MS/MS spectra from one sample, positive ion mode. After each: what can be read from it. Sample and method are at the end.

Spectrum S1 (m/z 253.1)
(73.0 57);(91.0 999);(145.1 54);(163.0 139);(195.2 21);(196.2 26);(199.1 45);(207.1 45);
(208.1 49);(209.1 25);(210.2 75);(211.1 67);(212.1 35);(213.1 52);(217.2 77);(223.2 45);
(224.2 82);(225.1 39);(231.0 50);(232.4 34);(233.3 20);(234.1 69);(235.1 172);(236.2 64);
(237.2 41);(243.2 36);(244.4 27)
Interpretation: Best ion formula, uncertain: C11H17N4O3+. This spectrum alone may not be enough to confirm it. tR 847 s. Energy setting: 35.

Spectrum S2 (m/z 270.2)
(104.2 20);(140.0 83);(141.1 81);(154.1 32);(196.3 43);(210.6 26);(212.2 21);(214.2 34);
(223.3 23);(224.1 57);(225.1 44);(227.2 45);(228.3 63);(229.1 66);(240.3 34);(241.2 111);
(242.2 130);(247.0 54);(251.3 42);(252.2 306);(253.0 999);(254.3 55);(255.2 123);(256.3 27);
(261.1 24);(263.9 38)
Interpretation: Best ion formula, uncertain: C10H24NO7+. This spectrum alone may not be enough to confirm it. tR 848 s. Energy setting: 35.

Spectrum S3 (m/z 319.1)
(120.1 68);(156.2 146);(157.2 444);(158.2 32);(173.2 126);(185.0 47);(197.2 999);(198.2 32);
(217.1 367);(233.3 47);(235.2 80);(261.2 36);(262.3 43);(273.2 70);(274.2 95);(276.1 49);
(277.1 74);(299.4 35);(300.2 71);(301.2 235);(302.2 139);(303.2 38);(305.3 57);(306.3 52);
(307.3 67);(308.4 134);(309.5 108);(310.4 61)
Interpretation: Best ion formula, uncertain: C12H24NaO8+. This spectrum alone may not be enough to confirm it. tR 864 s. Energy setting: 35.

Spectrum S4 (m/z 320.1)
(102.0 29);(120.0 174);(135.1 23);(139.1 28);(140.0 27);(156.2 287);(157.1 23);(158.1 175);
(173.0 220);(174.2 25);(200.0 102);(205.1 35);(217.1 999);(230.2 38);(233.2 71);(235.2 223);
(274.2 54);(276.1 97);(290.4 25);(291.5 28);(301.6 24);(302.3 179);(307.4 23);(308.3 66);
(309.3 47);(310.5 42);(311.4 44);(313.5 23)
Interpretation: Best ion formula, uncertain: C14H19NNaO6+. This spectrum alone may not be enough to confirm it. tR 872 s. Energy setting: 35.

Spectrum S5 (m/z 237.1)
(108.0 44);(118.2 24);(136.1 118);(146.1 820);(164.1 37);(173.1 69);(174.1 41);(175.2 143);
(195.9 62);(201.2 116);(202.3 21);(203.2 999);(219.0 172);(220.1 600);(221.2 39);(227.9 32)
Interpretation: Best ion formula, uncertain: C11H13N2O4+. This spectrum alone may not be enough to confirm it. tR 890 s. Energy setting: 35.

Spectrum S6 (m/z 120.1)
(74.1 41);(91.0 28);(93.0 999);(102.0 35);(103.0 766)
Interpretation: Best ion formula, uncertain: C8H10N+. This spectrum alone may not be enough to confirm it. tR 899 s. Energy setting: 35.

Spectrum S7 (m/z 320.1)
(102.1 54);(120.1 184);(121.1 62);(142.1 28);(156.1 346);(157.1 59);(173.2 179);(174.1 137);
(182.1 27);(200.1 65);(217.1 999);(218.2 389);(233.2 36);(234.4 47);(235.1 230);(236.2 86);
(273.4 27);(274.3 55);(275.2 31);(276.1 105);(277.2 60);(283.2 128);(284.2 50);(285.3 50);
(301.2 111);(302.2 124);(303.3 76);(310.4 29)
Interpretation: Best ion formula, uncertain: C11H18N3O8+. This spectrum alone may not be enough to confirm it. tR 923 s. Energy setting: 35.

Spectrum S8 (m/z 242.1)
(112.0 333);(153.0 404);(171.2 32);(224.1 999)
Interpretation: Best ion formula, uncertain: C9H17NNaO5+. This spectrum alone may not be enough to confirm it. tR 933 s. Energy setting: 35.

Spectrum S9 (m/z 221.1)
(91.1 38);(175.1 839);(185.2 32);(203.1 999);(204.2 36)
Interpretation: Best ion formula, uncertain: C11H13N2O3+. This spectrum alone may not be enough to confirm it. The spectrum may be mixed. tR 942 s. Energy setting: 35.

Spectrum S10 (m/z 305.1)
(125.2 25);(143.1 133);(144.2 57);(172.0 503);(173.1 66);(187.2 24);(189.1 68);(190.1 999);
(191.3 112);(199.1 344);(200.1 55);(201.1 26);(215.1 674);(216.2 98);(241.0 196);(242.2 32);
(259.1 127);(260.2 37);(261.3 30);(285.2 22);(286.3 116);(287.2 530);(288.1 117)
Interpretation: Best ion formula, uncertain: C14H13N2O6+. This spectrum alone may not be enough to confirm it. tR 982 s. Energy setting: 35.

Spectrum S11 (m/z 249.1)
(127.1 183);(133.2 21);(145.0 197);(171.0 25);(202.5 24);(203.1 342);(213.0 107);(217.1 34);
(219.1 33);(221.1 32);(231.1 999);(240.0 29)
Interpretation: Best ion formula, uncertain: C9H13O8+. This spectrum alone may not be enough to confirm it. tR 989 s. Energy setting: 35.

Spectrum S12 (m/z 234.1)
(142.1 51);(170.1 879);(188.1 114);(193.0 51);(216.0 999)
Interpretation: Best ion formula, uncertain: C9H16NO6+. This spectrum alone may not be enough to confirm it. tR 1019 s. Energy setting: 35.

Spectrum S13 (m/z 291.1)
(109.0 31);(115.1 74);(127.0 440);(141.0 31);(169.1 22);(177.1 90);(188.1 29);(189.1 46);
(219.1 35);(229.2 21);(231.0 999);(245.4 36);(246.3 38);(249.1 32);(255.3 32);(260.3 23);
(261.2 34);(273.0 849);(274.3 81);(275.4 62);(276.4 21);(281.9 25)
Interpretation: Best ion formula, uncertain: C12H19O8+. This spectrum alone may not be enough to confirm it. tR 1026 s. Energy setting: 35.

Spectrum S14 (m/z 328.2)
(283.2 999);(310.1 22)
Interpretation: Best ion formula, uncertain: C14H34NO7+. This spectrum alone may not be enough to confirm it. Estimated probability 0.53. tR 1064 s. Energy setting: 35.

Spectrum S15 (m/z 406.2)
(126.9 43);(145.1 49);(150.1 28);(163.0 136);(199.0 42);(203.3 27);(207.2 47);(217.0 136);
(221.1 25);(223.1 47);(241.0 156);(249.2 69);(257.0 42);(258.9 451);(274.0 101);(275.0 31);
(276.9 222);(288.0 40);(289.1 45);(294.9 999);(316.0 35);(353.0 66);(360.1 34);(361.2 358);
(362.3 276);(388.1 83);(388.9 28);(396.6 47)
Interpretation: Best ion formula, uncertain: C17H28NO10+. This spectrum alone may not be enough to confirm it. tR 1066 s. Energy setting: 35.

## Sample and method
Listed for the study as a whole: Medicago truncatula, blank sample
Mass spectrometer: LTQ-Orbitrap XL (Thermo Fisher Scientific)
Sample metadata: cultivar: Jemalong A17; tissue: shoot; organism: Medicago truncatula; treatment: 15N-labeled
Study: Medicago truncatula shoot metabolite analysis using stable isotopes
